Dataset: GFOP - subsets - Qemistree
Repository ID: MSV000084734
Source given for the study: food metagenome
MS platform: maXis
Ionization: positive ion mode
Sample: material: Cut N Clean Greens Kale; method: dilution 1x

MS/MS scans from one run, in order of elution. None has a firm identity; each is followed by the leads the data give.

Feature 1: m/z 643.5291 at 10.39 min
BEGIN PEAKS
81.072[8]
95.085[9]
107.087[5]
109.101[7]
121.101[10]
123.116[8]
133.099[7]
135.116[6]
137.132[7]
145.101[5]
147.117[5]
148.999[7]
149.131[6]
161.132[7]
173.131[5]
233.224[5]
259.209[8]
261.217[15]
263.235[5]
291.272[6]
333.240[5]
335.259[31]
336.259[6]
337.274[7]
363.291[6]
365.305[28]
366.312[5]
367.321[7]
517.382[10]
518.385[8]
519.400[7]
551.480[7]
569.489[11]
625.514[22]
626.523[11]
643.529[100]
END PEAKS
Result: By mass alone: 161.132 C12H17+, 149.131 C11H17+, 147.117 C11H15+, 145.101 C11H13+, 137.132 C10H17+, 135.116 C10H15+, 123.116 C9H15+, 121.101 C9H13+, 109.101 C8H13+, 95.085 C7H11+.

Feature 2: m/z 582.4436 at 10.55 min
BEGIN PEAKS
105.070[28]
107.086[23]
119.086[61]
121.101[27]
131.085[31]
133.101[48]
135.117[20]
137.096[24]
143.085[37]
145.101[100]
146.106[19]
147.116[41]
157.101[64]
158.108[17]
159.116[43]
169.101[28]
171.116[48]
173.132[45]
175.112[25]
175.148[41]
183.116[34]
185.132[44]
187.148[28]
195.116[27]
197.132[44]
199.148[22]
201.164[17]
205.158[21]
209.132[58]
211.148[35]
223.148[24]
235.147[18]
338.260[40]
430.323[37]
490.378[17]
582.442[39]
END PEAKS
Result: By mass alone: 173.132 C13H17+, 171.116 C13H15+, 169.101 C13H13+, 159.116 C12H15+, 157.101 C12H13+, 147.116 C11H15+, 145.101 C11H13+, 143.085 C11H11+, 135.117 C10H15+, 133.101 C10H13+, 131.085 C10H11+, 121.101 C9H13+, 119.086 C9H11+, 107.086 C8H11+, 105.070 C8H9+. Ranked ion formulas (unconfirmed): C37H61NO2P+, score 0.12.

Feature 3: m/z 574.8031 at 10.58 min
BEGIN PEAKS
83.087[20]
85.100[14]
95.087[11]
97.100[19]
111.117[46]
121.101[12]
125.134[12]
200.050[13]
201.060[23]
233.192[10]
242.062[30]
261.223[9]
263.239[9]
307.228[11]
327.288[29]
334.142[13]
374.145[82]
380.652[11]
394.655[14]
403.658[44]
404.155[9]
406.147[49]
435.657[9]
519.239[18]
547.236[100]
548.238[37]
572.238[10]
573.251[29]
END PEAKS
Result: By mass alone: 121.101 C9H13+, 111.117 C8H15+, 97.100 C7H13+, 85.100 C6H13+.

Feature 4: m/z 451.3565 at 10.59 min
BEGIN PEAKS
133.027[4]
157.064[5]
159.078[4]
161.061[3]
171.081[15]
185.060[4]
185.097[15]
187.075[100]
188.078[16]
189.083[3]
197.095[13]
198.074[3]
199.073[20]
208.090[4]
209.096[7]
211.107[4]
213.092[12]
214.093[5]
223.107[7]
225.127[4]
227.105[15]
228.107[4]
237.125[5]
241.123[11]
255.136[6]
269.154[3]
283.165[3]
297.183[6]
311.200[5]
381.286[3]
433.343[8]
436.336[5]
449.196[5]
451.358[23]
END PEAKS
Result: Best ion formula, uncertain: C29H48NaO2+. Another ion of the same compound would help confirm this.

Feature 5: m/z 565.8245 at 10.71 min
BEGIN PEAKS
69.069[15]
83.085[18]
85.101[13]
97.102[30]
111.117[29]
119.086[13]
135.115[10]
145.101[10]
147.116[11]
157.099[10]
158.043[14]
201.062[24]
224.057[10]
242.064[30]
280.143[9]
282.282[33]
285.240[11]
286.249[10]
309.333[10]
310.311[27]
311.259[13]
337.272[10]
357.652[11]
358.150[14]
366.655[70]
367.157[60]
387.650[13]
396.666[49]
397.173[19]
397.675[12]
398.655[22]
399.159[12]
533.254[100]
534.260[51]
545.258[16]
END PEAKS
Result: By mass alone: 145.101 C11H13+, 119.086 C9H11+, 111.117 C8H15+, 97.102 C7H13+, 85.101 C6H13+, 83.085 C6H11+.

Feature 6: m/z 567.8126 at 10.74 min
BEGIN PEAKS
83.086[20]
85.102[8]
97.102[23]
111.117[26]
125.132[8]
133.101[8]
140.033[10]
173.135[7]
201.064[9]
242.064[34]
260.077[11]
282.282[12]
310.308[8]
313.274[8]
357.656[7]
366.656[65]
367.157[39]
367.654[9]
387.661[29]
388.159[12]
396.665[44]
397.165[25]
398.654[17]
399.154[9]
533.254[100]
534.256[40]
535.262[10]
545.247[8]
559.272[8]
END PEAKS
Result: By mass alone: 133.101 C10H13+, 125.132 C9H17+, 111.117 C8H15+, 97.102 C7H13+, 83.086 C6H11+.

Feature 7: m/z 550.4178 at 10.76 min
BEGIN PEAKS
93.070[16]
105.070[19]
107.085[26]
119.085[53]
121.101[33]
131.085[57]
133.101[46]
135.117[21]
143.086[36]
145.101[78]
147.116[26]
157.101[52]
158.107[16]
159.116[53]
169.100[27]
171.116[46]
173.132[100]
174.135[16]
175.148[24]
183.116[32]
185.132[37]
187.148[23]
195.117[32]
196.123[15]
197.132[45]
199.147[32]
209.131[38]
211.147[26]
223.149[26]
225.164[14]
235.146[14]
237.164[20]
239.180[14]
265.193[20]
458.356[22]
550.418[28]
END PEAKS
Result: By mass alone: 173.132 C13H17+, 171.116 C13H15+, 169.100 C13H13+, 159.116 C12H15+, 157.101 C12H13+, 147.116 C11H15+, 145.101 C11H13+, 143.086 C11H11+, 135.117 C10H15+, 133.101 C10H13+, 131.085 C10H11+, 121.101 C9H13+, 119.085 C9H11+, 107.085 C8H11+, 105.070 C8H9+, 93.070 C7H9+.

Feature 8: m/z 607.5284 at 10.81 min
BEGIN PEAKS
81.071[6]
85.099[4]
95.085[10] C7H11+
107.087[4]
109.100[9] C8H13+
123.115[7]
133.103[3]
135.114[4]
147.121[5]
149.130[5]
245.226[9] C18H29+
263.232[8]
310.312[4]
325.274[4] C20H37O3+
327.289[100] C20H39O3+
328.293[14]
337.274[72] C21H37O3+
338.278[24]
339.289[6] C21H39O3+
589.515[24] C38H69O4+
590.521[12]
591.529[4]
592.464[3]
END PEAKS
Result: Best ion formula, uncertain: C38H71O5+.

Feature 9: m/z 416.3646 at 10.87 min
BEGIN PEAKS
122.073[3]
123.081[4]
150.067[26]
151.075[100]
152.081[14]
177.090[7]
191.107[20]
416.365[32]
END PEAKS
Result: Ranked ion formulas (unconfirmed): C24H51NO2P+, score 0.41.

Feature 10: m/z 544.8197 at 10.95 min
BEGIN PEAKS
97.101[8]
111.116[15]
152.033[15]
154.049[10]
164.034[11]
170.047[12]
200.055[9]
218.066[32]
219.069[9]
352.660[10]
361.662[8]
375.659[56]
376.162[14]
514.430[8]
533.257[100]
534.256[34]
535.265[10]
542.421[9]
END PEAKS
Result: By mass alone: 111.116 C8H15+, 97.101 C7H13+.

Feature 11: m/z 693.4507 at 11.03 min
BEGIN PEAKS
107.085[6] C8H11+
109.101[6] C8H13+
121.101[11] C9H13+
135.115[7]
145.102[6] C11H13+
147.117[12] C11H15+
149.134[8]
161.133[5] C12H17+
163.149[9]
173.131[9]
175.141[5]
227.202[19]
243.211[6] C18H27+
255.229[18]
261.220[34] C18H29O+
262.227[5]
317.243[8]
335.257[29] C21H35O3+
595.402[8]
595.472[100] C39H63O4+
596.477[47]
597.479[10]
691.531[8]
693.454[14] precursor
END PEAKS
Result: Probably PA 36:6, C39H65O8P, as [M+H]+.

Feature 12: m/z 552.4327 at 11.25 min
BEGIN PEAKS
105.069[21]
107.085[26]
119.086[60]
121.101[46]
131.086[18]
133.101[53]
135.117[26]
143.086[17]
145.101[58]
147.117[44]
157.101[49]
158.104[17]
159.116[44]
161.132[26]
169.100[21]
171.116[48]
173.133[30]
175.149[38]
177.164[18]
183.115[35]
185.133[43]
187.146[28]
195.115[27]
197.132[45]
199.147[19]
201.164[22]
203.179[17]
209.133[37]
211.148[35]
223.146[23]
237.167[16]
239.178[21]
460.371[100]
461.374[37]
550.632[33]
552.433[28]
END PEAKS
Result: By mass alone: 173.133 C13H17+, 171.116 C13H15+, 161.132 C12H17+, 159.116 C12H15+, 157.101 C12H13+, 147.117 C11H15+, 145.101 C11H13+, 135.117 C10H15+, 133.101 C10H13+, 131.086 C10H11+, 121.101 C9H13+, 119.086 C9H11+, 107.085 C8H11+, 105.069 C8H9+.

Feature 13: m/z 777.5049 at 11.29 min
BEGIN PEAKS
107.085[3]
119.084[4]
121.099[4]
127.014[4]
145.101[3]
149.132[6] C11H17+
165.128[8] C11H17O+
183.042[17] C5H12O5P+
201.049[10]
233.190[3]
257.189[5] C18H25O+
261.220[5] C18H29O+
275.201[8] C18H27O2+
289.253[6] C20H33O+
315.230[3]
317.247[90] C21H33O2+
318.250[17]
319.259[6]
335.257[31] C21H35O3+
336.259[8]
355.264[14] C24H35O2+
373.274[74] C24H37O3+
374.277[26]
375.287[5] C24H39O3+
391.285[17] C24H39O4+
392.287[5]
499.283[3]
651.499[100]
652.502[54] C42H68O5+•
653.504[13]
777.502[4] precursor
END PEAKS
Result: Best ion formula, uncertain: C44H74O9P+.

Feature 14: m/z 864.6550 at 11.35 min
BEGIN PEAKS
280.264[1] C18H34NO+
637.482[2]
638.480[1] C33H68NO10+
651.484[1] C38H67O8+
662.606[2]
680.627[1]
797.483[1]
864.654[100] precursor
END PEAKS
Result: A weak lead: HexCer 42:2;O4, C48H91NO10, [M+Na]+. Another ion of the same compound would help confirm this.

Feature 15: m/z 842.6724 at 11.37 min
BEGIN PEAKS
245.225[5] C18H29+
262.253[21] C18H32N+
263.241[6]
280.264[33] C18H34NO+
281.265[6]
298.274[15] C18H36NO2+
299.277[4]
316.282[4]
382.367[4]
424.378[7] C26H50NO3+
626.586[4]
644.597[19] C42H78NO3+
645.601[8]
651.496[4]
662.608[100] C42H80NO4+
663.610[47]
664.620[10] C42H82NO4+
680.619[64] C42H82NO5+
681.622[29]
682.626[7]
838.645[4]
839.642[7]
840.642[3]
END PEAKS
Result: A weak lead: HexCer 42:2;O4, C48H91NO10, [M+H]+.

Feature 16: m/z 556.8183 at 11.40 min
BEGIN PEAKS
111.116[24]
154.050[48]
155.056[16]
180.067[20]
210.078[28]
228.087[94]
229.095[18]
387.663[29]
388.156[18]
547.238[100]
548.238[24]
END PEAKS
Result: By mass alone: 154.050 C7H8NO3+, 111.116 C8H15+.
